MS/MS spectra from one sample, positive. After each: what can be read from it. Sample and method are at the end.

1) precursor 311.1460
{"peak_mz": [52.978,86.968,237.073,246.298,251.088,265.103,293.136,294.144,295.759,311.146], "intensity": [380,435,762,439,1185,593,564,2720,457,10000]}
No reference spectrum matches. Ranked ion formulas (unconfirmed): C20H23OS+, score 0.08. Mass differences fit H2O to 293.136, C2H6O to 265.103. tR 6.2 min.

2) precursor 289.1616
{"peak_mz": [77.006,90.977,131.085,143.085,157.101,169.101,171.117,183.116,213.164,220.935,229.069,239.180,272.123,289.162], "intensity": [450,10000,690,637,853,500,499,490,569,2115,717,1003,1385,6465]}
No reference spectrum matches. No formula scored well. Fragments with one fitting formula: 157.101 C12H13+, 143.085 C11H11+, 131.085 C10H11+. tR 5.6 min.

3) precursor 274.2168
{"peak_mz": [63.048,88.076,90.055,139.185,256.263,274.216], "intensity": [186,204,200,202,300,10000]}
Best ion formula, uncertain: C18H28NO+. Another ion of the same compound would help confirm this. tR 6.2 min.

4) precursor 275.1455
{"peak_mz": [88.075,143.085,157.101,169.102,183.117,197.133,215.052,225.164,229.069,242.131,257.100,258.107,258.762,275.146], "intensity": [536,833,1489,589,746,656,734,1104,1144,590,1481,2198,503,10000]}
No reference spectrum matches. No formula scored well. Fragments with one fitting formula: 157.101 C12H13+, 143.085 C11H11+. tR 5.2 min.

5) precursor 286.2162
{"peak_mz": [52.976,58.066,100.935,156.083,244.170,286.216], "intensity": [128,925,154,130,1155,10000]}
Best ion formula, uncertain: C19H28NO+. Confidence 0.82. tR 7.0 min.
Structure candidates for C19H29NO2 [M+H-H2O]+, most likely first: Nexeridine, CC(=O)OC1(C(C)CN(C)C)CCCCC1c1ccccc1: 0.20 | other: 0.80
Peak assignments: m/z 286.216 C19H28NO+ (precursor) | m/z 244.170 C16H22NO+ (loss of C3H6) | m/z 58.066 C3H8N+

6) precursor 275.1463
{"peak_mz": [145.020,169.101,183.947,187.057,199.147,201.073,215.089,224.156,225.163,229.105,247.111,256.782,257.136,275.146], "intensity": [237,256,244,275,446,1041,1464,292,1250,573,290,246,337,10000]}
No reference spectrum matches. Ranked ion formulas (unconfirmed): C17H23OS+, score 0.48. Mass differences fit H2O to 257.136, C2H6O to 229.105. Fragments with one fitting formula: 169.101 C13H13+. tR 5.6 min.

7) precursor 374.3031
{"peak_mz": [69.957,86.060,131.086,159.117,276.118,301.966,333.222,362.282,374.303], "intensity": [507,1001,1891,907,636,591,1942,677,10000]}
Ion formula C22H41NNaO2+; adduct and structure open. Another ion of the same compound would help confirm this. tR 7.0 min.

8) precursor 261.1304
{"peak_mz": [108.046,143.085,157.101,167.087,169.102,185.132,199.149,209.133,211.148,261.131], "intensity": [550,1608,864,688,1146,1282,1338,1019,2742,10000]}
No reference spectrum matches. No formula scored well. Fragments with one fitting formula: 157.101 C12H13+, 143.085 C11H11+. tR 4.9 min.

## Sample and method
Source given for the study: environmental samples
Mass spectrometer: Q Exactive
Method: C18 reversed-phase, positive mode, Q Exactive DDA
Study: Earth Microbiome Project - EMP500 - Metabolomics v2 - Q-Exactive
